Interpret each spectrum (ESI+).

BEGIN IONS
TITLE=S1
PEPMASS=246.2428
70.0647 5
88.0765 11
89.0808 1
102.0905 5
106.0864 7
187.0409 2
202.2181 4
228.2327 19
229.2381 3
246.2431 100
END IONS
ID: Ion formula C14H32NO2+; adduct and structure open. Likely class: Fatty Acyls. A better scan would help confirm this. (p = 0.98). Retention time: 303 s.
Annotated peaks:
228.2327 C14H30NO+ (loss of H2O)
246.2431 C14H32NO2+ (precursor)

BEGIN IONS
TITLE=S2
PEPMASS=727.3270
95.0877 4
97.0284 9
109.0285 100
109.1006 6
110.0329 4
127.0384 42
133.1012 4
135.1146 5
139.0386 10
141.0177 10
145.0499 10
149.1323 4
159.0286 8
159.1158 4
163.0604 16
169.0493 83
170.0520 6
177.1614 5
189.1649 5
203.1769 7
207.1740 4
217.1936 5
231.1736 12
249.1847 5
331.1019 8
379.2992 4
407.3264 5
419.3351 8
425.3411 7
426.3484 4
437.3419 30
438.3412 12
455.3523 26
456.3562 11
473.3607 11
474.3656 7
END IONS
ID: By mass alone: 139.0386 C7H7O3+, 109.1006 C8H13+, 109.0285 C6H5O2+, 97.0284 C5H5O2+. Retention time: 306 s.

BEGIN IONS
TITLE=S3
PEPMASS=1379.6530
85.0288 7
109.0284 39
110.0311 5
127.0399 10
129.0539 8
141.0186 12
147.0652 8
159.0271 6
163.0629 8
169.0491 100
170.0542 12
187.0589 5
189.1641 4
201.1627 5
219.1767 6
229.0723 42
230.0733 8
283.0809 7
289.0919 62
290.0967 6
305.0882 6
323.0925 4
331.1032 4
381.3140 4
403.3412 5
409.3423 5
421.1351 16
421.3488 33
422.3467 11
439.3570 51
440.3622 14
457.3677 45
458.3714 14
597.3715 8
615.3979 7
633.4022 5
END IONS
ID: Ion formula probably C65H103O31+. (p = 0.69). Retention time: 309 s.
Annotated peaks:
85.0288 C4H5O2+
109.0284 C6H5O2+
129.0539 C6H9O3+
141.0186 C6H5O4+
147.0652 C6H11O4+
169.0491 C8H9O4+
189.1641 C14H21+
201.1627 C15H21+
283.0809 C13H15O7+
289.0919 C12H17O8+
323.0925 C19H15O5+
331.1032 C14H19O9+
381.3140 C27H41O+
403.3412 C23H47O5+
421.1351 C17H25O12+
439.3570 C30H47O2+
457.3677 C30H49O3+

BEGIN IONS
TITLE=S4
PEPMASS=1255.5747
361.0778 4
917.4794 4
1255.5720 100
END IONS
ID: C59H92NaO27+; most likely C59H92O27 as [M+Na]+. No structure assigned. Likely class: Organooxygen compounds. Another ion of the same compound would help confirm this. (p = 0.87). Retention time: 311 s.
Annotated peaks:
361.0778 C14H17O11+
917.4794 C38H77O24+
1255.5720 C59H92NaO27+ (precursor)

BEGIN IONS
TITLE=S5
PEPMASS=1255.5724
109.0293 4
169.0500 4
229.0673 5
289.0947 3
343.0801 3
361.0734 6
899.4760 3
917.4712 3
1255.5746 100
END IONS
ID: Ion formula probably C59H92NaO27+. Likely class: Prenol lipids. (p = 0.59). Retention time: 316 s.
Structure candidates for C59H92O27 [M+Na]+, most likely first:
Theasaponin, CC=C(C)C(=O)OC1C(OC(C)=O)C2(CO)C(O)CC3(C)C(=CCC4C5(C)CCC(OC6OC(C(=O)O)C(O)C(OC7OC(CO)C(O)C(O)C7O)C6OC6OCC(O)C(O)C6OC6OCC(O)C(O)C6O)C(C)(CO)C5CCC43C)C2CC1(C)C, p=15%
CC=C(C)C(=O)OC1C(OC(C)=O)C2(CO)C(O)CC3(C)C(=CCC4C5(C)CCC(OC6OC(C(=O)O)C(O)C(OC7OCC(O)C(O)C7OC7OCC(O)C(O)C7O)C6OC6OC(CO)C(O)C(O)C6O)C(C)(CO)C5CCC43C)C2CC1(C)C, p=6%
Chakasaponin III, CC=C(C)C(=O)OC1C(OC(C)=O)C2(CO)C(CC1(C)C)C1=CCC3C4(C)CCC(OC5OC(C(=O)O)C(O)C(OC6OCC(O)C(O)C6OC6OCC(O)C(O)C6O)C5OC5OC(CO)C(O)C(O)C5O)C(C)(C)C4CCC3(C)C1(C)C(O)C2O, p=4%
not listed, p=75%
Annotated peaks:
109.0293 C6H5O2+
169.0500 C8H9O4+
229.0673 C8H14NaO6+
361.0734 C12H18NaO11+
1255.5746 C59H92NaO27+ (precursor)

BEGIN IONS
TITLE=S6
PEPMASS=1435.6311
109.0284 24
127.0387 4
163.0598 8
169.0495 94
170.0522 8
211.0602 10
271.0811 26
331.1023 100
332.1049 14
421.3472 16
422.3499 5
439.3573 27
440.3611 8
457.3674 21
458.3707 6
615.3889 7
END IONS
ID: By mass alone: 169.0495 C8H9O4+, 109.0284 C6H5O2+. Retention time: 322 s.

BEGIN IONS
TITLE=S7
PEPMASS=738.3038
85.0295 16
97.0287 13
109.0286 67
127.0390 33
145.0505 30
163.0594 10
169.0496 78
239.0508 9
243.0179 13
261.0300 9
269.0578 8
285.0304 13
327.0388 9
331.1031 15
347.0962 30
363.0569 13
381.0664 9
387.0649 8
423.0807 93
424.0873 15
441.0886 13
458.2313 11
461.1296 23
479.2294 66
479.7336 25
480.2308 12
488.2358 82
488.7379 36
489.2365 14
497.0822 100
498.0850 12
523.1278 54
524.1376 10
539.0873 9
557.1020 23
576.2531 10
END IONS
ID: By mass alone: 169.0496 C8H9O4+, 145.0505 C7H5N4+, 127.0390 C6H7O3+, 109.0286 C6H5O2+, 97.0287 C5H5O2+. Retention time: 323 s.

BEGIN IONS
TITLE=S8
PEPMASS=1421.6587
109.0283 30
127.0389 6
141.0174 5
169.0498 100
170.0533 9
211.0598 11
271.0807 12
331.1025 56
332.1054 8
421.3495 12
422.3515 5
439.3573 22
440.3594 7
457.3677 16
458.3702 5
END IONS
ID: By mass alone: 127.0389 C6H7O3+, 109.0283 C6H5O2+. Retention time: 327 s.

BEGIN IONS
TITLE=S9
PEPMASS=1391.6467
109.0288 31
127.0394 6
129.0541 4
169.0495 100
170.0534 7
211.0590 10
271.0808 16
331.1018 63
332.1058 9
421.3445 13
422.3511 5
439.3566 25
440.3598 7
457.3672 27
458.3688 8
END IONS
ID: By mass alone: 127.0394 C6H7O3+, 109.0288 C6H5O2+. Retention time: 330 s.

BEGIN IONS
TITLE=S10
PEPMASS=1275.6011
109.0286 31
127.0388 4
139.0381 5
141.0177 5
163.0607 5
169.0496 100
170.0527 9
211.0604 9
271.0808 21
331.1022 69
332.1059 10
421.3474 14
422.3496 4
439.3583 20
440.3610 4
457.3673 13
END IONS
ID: [M+H]+ of C61H94O28; probably Soyasaponin Af, CC(=O)OCC1OC(OC2C(O)COC(OC3C(O)C(C)(C)CC4C5=CCC6C7(C)CCC(OC8OC(C(=O)O)C(O)C(O)C8OC8OC(CO)C(O)C(O)C8O)C(C)(CO)C7CCC6(C)C5(C)CCC43C)C2O)C(OC(C)=O)C(OC(C)=O)C1OC(C)=O or a near isomer. Likely class: Organooxygen compounds. (p = 0.78). Retention time: 332 s.
Structure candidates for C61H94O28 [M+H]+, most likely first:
Soyasaponin Af, CC(=O)OCC1OC(OC2C(O)COC(OC3C(O)C(C)(C)CC4C5=CCC6C7(C)CCC(OC8OC(C(=O)O)C(O)C(O)C8OC8OC(CO)C(O)C(O)C8O)C(C)(CO)C7CCC6(C)C5(C)CCC43C)C2O)C(OC(C)=O)C(OC(C)=O)C1OC(C)=O, p=78%
not listed, p=22%
Annotated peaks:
109.0286 C6H5O2+
127.0388 C6H7O3+
139.0381 C7H7O3+
141.0177 C6H5O4+
163.0607 C6H11O5+
169.0496 C8H9O4+
211.0604 C10H11O5+
271.0808 C12H15O7+
331.1022 C14H19O9+
421.3474 C30H45O+
439.3583 C30H47O2+
457.3673 C30H49O3+

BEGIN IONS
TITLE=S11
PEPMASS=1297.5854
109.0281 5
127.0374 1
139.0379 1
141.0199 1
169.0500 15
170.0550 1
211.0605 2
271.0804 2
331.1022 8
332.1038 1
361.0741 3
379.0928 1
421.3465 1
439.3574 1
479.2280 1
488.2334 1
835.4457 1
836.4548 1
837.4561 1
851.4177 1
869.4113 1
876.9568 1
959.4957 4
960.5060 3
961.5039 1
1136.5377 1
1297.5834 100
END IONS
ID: Tentatively Soyasaponin Af, CC(=O)OCC1OC(OC2C(O)COC(OC3C(O)C(C)(C)CC4C5=CCC6C7(C)CCC(OC8OC(C(=O)O)C(O)C(O)C8OC8OC(CO)C(O)C(O)C8O)C(C)(CO)C7CCC6(C)C5(C)CCC43C)C2O)C(OC(C)=O)C(OC(C)=O)C1OC(C)=O or a related isomer (C61H94O28, [M+Na]+). (p = 0.69). Retention time: 333 s.
Structure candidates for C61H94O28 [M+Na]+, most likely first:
Soyasaponin Af, CC(=O)OCC1OC(OC2C(O)COC(OC3C(O)C(C)(C)CC4C5=CCC6C7(C)CCC(OC8OC(C(=O)O)C(O)C(O)C8OC8OC(CO)C(O)C(O)C8O)C(C)(CO)C7CCC6(C)C5(C)CCC43C)C2O)C(OC(C)=O)C(OC(C)=O)C1OC(C)=O, p=42%
not listed, p=58%
Annotated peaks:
109.0281 C6H5O2+
127.0374 C4H8NaO3+
169.0500 C8H9O4+
211.0605 C10H11O5+
271.0804 C12H15O7+
331.1022 C14H19O9+
361.0741 C12H18NaO11+
379.0928 C23H16NaO4+
421.3465 C30H45O+
439.3574 C30H47O2+
479.2280 C25H35O9+
869.4113 C41H66NaO18+
1297.5834 C61H94NaO28+ (precursor)

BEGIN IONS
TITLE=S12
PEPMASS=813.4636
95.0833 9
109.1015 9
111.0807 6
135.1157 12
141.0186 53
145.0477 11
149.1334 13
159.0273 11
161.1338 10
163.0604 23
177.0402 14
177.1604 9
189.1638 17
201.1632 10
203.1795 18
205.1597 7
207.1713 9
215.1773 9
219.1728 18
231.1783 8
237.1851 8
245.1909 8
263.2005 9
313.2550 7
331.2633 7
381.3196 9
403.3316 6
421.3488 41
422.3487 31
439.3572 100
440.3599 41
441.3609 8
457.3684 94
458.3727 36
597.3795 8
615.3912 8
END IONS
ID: By mass alone: 141.0186 C6H5O4+, 111.0807 C7H11O+, 109.1015 C8H13+. Retention time: 334 s.

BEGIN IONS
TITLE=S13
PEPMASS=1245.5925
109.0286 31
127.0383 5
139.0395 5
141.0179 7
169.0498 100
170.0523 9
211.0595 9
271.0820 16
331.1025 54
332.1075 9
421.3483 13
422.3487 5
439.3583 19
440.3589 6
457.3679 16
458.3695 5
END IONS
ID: Tentatively Soyasaponin Ah, CC(=O)OCC1OC(OC2C(O)COC(OC3C(O)C(C)(C)CC4C5=CCC6C7(C)CCC(OC8OC(C(=O)O)C(O)C(O)C8OC8OCC(O)C(O)C8O)C(C)(CO)C7CCC6(C)C5(C)CCC43C)C2O)C(OC(C)=O)C(OC(C)=O)C1OC(C)=O or a related isomer (C60H92O27, [M+H]+). Likely class: Prenol lipids. (p = 0.69). Retention time: 335 s.
Structure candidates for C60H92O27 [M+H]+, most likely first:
Soyasaponin Ah, CC(=O)OCC1OC(OC2C(O)COC(OC3C(O)C(C)(C)CC4C5=CCC6C7(C)CCC(OC8OC(C(=O)O)C(O)C(O)C8OC8OCC(O)C(O)C8O)C(C)(CO)C7CCC6(C)C5(C)CCC43C)C2O)C(OC(C)=O)C(OC(C)=O)C1OC(C)=O, p=69%
not listed, p=31%
Annotated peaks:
109.0286 C6H5O2+
127.0383 C6H7O3+
139.0395 C7H7O3+
141.0179 C6H5O4+
169.0498 C8H9O4+
211.0595 C10H11O5+
271.0820 C12H15O7+
331.1025 C14H19O9+
439.3583 C30H47O2+
457.3679 C30H49O3+

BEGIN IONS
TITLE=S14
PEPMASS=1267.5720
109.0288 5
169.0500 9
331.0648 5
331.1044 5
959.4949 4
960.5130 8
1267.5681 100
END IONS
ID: C60H92NaO27+; most likely C60H92O27 as [M+Na]+. No structure assigned. (p = 0.75). Retention time: 337 s.
Structure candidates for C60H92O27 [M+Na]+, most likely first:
Soyasaponin Ah, CC(=O)OCC1OC(OC2C(O)COC(OC3C(O)C(C)(C)CC4C5=CCC6C7(C)CCC(OC8OC(C(=O)O)C(O)C(O)C8OC8OCC(O)C(O)C8O)C(C)(CO)C7CCC6(C)C5(C)CCC43C)C2O)C(OC(C)=O)C(OC(C)=O)C1OC(C)=O, p=48%
not listed, p=52%
Annotated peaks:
109.0288 C6H5O2+
169.0500 C8H9O4+
331.0648 C13H15O10+
959.4949 C49H76NaO17+
1267.5681 C60H92NaO27+ (precursor)

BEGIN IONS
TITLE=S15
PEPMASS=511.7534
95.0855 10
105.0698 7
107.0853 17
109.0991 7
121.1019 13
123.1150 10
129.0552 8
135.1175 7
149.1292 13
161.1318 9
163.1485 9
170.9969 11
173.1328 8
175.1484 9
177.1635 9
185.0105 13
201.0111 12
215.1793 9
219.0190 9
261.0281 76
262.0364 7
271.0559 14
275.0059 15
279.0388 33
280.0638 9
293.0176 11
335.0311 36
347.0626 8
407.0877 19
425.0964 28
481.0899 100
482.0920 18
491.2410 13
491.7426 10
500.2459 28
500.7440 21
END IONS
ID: By mass alone: 173.1328 C13H17+, 163.1485 C12H19+, 161.1318 C12H17+, 129.0552 C6H9O3+, 107.0853 C8H11+, 105.0698 C8H9+, 95.0855 C7H11+. Retention time: 348 s.

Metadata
Source given for the study: food metagenome
MS platform: maXis
Study design: Untargeted LC-MS/MS of peanut-based food products (peanut powder with amylase, corn-soy blends, ready-to-use supplementary food) extracted with ethanol or methanol. The design compares extraction solvents across products.
Material: corn-soy blend plus
Extract: methanol
Method: C18 RP-UHPLC maXis positive
Study: Peanut powders and RUSF
Tags: food
Accession: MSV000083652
